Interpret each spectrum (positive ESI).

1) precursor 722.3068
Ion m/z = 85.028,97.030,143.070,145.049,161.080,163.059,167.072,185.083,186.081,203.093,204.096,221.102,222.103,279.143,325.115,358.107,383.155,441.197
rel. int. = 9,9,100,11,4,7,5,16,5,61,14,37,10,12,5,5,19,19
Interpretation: Low-mass fragments fit 143.070 C7H11O3+, 85.028 C4H5O2+. Elutes at 2.4 min.

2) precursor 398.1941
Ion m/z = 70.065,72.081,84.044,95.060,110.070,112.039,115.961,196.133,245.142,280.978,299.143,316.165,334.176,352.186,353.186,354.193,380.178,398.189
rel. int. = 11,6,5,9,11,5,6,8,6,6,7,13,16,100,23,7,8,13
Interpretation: Ranked ion formulas (unconfirmed): C18H28N3O7+ 0.61. Top candidate: [M+H]+ of C18H27N3O7. If C18H28N3O7+: fragment formulas: 352.186 C17H26N3O5+, 334.176 C17H24N3O4+, 316.165 C17H22N3O3+, 196.133 C11H18NO2+, 112.039 C5H6NO2+, 95.060 C5H7N2+, 84.044 C4H6NO+, 72.081 C4H10N+, 70.065 C4H8N+. Precursor loses CH2O2 to 352.186, CH2O2 + H2O to 334.176. Elutes at 2.6 min.

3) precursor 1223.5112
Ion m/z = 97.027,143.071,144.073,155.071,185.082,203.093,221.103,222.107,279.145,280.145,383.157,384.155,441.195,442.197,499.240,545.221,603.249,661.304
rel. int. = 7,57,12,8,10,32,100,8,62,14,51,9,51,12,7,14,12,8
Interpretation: No confident match or formula. Elutes at 2.2 min.

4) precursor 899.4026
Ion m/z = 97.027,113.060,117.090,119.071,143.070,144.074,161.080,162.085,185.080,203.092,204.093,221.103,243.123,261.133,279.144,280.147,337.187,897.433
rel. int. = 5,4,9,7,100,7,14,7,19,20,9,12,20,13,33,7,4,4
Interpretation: Low-mass fragments fit 143.070 C7H11O3+, 119.071 C5H11O3+. Elutes at 2.7 min.

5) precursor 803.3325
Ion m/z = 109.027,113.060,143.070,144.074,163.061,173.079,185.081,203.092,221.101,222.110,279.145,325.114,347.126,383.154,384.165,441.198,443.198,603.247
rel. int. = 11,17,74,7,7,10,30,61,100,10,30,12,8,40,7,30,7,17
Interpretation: Low-mass fragments fit 143.070 C7H11O3+, 113.060 C6H9O2+. Elutes at 2.3 min.

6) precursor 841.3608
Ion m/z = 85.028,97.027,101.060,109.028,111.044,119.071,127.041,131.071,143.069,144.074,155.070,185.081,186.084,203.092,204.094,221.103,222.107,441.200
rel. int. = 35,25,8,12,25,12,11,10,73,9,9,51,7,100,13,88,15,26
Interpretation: Low-mass fragments fit 111.044 C6H7O2+, 101.060 C5H9O2+, 85.028 C4H5O2+. Elutes at 2.4 min.

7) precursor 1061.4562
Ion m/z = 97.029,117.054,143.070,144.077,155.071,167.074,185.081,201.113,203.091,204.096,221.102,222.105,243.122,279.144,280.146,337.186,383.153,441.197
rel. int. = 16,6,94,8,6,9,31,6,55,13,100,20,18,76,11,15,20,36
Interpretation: Low-mass fragments fit 143.070 C7H11O3+, 97.029 C5H5O2+. Elutes at 2.4 min.

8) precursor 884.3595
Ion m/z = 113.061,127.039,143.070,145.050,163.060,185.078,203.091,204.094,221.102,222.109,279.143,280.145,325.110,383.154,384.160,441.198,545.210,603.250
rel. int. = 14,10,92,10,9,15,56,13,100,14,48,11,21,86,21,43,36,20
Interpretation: Low-mass fragments fit 143.070 C7H11O3+, 127.039 C6H7O3+. Elutes at 2.4 min.

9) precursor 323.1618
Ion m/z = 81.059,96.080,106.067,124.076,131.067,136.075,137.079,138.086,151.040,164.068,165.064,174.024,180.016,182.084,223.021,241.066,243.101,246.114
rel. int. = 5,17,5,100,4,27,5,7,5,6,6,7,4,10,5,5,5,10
assignment = -,C6H10N+,-,C7H10NO+ (loss of C9H13NO4),-,C8H10NO+ (loss of C8H13NO4),-,-,-,-,-,-,-,-,-,-,C15H15O3+ (loss of CH8N2O2),-
Interpretation: Tentative composition C16H23N2O5+. The call may need more than this one scan. Elutes at 2.9 min.

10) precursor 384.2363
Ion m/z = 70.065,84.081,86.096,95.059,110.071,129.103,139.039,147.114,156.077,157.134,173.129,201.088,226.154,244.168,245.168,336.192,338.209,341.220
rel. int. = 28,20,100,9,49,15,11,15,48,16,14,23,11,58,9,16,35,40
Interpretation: Low-mass fragments fit 157.134 C8H17N2O+, 129.103 C6H13N2O+, 110.071 C5H8N3+, 86.096 C5H12N+, 84.081 C5H10N+, 70.065 C4H8N+. Elutes at 2.6 min.

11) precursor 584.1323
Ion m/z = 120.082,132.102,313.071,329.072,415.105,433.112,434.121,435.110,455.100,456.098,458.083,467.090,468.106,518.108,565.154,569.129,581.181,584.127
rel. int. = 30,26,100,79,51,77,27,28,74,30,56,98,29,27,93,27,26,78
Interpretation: Low-mass fragments fit 132.102 C6H14NO2+. Elutes at 3.3 min.

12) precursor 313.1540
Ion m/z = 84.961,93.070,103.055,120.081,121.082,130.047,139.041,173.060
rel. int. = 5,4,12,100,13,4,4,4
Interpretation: Low-mass fragments fit 120.081 C8H10N+, 103.055 C8H7+. Elutes at 3.2 min.

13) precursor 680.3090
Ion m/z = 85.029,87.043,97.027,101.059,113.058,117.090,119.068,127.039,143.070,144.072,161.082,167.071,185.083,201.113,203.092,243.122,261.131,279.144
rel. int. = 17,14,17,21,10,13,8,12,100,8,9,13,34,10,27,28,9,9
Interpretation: Low-mass fragments fit 167.071 C9H11O3+, 127.039 C6H7O3+, 101.059 C5H9O2+, 85.029 C4H5O2+. Elutes at 2.3 min.

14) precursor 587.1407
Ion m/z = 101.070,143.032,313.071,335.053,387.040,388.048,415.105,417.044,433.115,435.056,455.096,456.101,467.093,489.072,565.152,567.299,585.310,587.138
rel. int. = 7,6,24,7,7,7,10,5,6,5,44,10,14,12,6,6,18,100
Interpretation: Precursor loses C5H8O4 to 455.096. Low-mass fragments fit 101.070 C4H9N2O+. Elutes at 3.2 min.

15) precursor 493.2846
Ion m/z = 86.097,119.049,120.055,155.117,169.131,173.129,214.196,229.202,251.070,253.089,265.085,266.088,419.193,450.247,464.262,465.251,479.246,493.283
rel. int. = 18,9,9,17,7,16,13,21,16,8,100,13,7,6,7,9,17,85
assignment = C5H12N+,C8H7O+,C6H6N3+,C8H15N2O+,-,C8H17N2O2+,-,C11H25N4O+,C16H11O3+,-,C17H13O3+,-,-,-,-,C26H33N4O4+ (loss of C2H4),-,C28H37N4O4+ precursor
Interpretation: Ion C28H37N4O4+, likely [M+H]+ of C28H36N4O4; structure open. Elutes at 3.0 min.
Candidates for C28H36N4O4 [M+H]+, with the chance of each: O=C1C2c3cc(ccc3OC2c2ccc(O)cc2)C2CC(O)=NCCCN1CCCCNCCCN2 (27%); O=C1CC2NCCCNCCCCN(CCCN1)C(=O)C=Cc1ccc(O)c(c1)Oc1ccc2cc1 (15%); O=C1CC2NCCCNCCCCN(CCCN1)C(=O)C1c3c(cccc32)OC1c1ccc(O)cc1 (14%); none of these (44%)

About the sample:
Organism or sample type: Homo sapiens
Instrument: maXis
Study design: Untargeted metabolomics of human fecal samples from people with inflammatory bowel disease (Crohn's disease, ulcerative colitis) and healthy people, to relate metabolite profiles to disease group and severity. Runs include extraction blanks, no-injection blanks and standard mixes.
Preparation in this study: Fecal extracts analysed by C18 reversed-phase UHPLC coupled to a high-resolution Q-Exactive mass spectrometer.
Material: feces
Clinical group: Crohn's disease
Data set: IBD Severity Part 2 Human Samples
Tags: Human, IBD, Fecal, Serum
